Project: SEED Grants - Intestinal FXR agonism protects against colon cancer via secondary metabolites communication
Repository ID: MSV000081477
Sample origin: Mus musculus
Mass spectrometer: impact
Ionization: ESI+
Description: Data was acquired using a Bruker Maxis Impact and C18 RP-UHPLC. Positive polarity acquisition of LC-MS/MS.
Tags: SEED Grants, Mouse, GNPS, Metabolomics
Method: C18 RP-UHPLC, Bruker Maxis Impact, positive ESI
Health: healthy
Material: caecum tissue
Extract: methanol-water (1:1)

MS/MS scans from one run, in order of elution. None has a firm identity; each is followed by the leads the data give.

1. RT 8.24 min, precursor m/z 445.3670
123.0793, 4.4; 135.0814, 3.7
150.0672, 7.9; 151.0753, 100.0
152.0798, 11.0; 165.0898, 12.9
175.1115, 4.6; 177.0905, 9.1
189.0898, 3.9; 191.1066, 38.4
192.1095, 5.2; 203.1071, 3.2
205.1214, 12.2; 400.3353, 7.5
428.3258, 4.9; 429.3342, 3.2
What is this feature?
C29H49O3+; most likely C29H48O3 as [M+H]+. No structure assigned. Likely class: Prenol lipids.
Annotated peaks: 205.1214: C13H17O2+; 191.1066: C12H15O2+; 177.0905: C11H13O2+; 175.1115: C12H15O+; 165.0898: C10H13O2+; 151.0753: C9H11O2+; 123.0793: C8H11O+

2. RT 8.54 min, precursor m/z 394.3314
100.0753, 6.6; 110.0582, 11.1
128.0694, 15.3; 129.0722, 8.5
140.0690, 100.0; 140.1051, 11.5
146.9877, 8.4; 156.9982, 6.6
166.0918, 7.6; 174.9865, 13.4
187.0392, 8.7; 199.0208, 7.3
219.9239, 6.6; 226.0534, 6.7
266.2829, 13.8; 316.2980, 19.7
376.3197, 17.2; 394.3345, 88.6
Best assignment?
Mass differences fit H2O to 376.3197. Low-mass fragments fit 100.0753 C5H10NO+.

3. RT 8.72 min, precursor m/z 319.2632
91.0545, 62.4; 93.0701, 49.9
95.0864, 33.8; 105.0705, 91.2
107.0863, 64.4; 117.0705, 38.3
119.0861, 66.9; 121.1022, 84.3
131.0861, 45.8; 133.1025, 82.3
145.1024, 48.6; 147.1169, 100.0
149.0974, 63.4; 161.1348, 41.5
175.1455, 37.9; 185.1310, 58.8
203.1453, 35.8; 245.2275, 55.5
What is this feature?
Low-mass fragments fit 147.1169 C11H15+, 93.0701 C7H9+, 91.0545 C7H7+. Often a marker: 91.0545 (benzyl or tropylium); isomers are possible.

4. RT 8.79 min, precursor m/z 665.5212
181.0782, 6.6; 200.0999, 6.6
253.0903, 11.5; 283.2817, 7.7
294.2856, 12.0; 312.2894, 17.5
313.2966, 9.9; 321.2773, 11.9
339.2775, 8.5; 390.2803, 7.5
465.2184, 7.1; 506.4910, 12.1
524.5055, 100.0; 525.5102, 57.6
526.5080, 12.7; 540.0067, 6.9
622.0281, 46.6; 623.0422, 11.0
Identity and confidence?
A weak lead: PE-Cer 33:0;O3, C35H73N2O7P, [M+H]+. A better scan would help confirm this.
Annotated peaks: 506.4910: C33H64NO2+; 321.2773: C21H37O2+; 312.2894: C19H38NO2+

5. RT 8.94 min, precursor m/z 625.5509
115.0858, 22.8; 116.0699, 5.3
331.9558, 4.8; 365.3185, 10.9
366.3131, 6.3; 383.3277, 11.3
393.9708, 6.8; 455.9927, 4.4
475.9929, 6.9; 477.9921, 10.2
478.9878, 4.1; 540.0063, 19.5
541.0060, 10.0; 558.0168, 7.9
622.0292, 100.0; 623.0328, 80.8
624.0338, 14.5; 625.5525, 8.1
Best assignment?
The ion is C37H73N2O5+. Some main peaks are unassigned, so the spectrum may be mixed.

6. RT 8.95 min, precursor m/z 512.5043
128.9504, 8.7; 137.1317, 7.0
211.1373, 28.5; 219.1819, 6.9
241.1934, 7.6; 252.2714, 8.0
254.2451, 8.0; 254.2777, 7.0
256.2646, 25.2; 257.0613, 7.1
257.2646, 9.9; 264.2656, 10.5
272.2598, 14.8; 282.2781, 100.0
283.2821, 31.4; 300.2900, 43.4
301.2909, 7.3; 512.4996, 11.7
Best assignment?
Ion formula probably C32H66NO3+.
Annotated peaks: 512.4996: precursor; 300.2900: C18H38NO2+; 282.2781: C18H36NO+; 137.1317: C10H17+

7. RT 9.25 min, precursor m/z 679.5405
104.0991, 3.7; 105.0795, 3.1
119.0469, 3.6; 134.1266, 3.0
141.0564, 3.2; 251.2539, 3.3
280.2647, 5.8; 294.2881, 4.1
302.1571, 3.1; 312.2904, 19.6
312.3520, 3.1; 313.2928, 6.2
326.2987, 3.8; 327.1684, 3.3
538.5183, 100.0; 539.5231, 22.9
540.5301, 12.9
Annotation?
A weak lead: PE-Cer 34:0;O3, C36H75N2O7P, [M+H]+. A better scan would help confirm this.
Annotated peaks: 538.5183: C34H68NO3+

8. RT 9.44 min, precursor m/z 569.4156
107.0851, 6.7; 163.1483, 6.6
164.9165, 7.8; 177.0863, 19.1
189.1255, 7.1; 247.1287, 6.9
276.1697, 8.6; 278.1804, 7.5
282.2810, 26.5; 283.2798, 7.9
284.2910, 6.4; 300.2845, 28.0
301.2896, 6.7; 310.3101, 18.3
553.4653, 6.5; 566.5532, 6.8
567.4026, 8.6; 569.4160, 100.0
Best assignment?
Low-mass fragments fit 163.1483 C12H19+, 107.0851 C8H11+.

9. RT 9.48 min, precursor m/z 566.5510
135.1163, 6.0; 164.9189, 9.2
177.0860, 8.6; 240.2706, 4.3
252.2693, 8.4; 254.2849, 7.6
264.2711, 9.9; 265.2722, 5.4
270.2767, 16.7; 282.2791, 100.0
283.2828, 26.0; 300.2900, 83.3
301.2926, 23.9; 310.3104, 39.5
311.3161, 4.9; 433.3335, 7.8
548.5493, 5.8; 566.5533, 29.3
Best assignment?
Ion formula probably C36H72NO3+. A better scan would help confirm this.
Annotated peaks: 566.5533: precursor; 310.3104: C20H40NO+; 300.2900: C18H38NO2+; 282.2791: C18H36NO+; 135.1163: C10H15+

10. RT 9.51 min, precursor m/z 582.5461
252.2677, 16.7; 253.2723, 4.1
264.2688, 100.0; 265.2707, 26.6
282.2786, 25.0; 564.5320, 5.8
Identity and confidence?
A weak lead: Cer 36:1;O3, C36H71NO4, [M+H]+.
Annotated peaks: 564.5320: C36H70NO3+ (loss of H2O); 282.2786: C18H36NO+; 264.2688: C18H34N+; 252.2677: C17H34N+

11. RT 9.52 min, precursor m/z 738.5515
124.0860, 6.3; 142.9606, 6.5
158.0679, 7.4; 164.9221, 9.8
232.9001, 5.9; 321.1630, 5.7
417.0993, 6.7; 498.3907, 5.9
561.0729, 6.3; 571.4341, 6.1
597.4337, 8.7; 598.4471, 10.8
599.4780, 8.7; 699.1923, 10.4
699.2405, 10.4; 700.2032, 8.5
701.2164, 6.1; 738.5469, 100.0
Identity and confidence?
Ion formula probably C40H77NNaO9+. Another ion of the same compound would help confirm this.

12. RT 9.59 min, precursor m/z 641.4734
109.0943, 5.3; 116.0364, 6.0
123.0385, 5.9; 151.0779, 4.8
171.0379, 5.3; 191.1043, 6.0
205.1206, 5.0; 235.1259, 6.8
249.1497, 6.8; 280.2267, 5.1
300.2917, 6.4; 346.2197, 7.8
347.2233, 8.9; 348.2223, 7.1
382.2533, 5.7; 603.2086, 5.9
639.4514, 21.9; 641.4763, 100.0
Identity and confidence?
Unknown.

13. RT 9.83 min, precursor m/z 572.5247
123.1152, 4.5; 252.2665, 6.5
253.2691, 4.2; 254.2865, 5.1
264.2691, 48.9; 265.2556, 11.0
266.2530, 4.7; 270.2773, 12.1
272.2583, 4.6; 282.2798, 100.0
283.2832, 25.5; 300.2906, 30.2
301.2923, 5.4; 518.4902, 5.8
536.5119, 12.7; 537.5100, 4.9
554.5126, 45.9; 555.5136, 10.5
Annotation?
The ion is C34H70NO5+.

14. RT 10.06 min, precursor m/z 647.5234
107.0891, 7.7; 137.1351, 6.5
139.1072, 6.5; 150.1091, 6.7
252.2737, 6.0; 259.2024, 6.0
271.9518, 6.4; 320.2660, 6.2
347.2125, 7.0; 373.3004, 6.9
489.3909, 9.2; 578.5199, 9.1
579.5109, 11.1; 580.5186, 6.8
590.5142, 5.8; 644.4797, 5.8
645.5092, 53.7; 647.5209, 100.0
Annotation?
Ion formula probably C40H71O6+.

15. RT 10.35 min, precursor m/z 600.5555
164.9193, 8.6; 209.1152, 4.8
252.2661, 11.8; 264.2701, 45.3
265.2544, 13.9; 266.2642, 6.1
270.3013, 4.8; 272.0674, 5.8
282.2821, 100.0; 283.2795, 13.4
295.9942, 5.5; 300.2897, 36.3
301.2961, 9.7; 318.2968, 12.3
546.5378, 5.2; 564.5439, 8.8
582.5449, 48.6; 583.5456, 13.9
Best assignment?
The ion is C36H74NO5+. A better scan would help confirm this.

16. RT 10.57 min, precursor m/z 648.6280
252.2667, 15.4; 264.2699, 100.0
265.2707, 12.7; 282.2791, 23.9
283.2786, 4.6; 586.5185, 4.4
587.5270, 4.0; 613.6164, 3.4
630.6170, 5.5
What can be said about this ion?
Ion formula probably C42H82NO3+. A better scan would help confirm this.

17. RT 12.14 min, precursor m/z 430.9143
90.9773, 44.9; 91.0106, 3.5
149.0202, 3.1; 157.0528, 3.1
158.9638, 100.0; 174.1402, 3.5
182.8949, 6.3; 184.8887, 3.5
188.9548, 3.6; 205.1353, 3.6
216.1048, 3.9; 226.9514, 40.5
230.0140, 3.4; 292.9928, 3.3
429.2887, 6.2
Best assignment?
Likely salt cluster ion: C6H6O12Na7+.

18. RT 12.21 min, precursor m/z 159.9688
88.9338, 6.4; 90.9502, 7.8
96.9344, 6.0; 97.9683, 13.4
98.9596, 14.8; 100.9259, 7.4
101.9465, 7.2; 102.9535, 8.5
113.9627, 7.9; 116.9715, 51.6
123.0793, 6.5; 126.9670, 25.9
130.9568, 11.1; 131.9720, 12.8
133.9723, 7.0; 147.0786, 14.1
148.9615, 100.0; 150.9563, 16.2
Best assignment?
Reads as inorganic or metal-containing ion.
